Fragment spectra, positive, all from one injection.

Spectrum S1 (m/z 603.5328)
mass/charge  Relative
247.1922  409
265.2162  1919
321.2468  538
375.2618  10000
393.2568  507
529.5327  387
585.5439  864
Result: Ion formula probably C39H71O4+. A better scan would help confirm this. Some main peaks are unassigned, so the spectrum may be mixed. Eluted at 1088 s.

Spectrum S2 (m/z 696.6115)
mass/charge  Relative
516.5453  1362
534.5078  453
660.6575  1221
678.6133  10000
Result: Likely inorganic or metal-containing ion. Confidence 0.80. Eluted at 1088 s.

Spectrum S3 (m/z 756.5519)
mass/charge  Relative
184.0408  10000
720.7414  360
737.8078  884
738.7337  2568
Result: Ion formula probably C42H79NO8P+. A better scan would help confirm this. Eluted at 1088 s.

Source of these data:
Source given for the study: soil microbial community
Acquired on: LTQ Orbitrap Velos Pro
Treatment: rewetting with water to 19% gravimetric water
Material: arid grassland soil
Time: 90 min after wet-up
Method: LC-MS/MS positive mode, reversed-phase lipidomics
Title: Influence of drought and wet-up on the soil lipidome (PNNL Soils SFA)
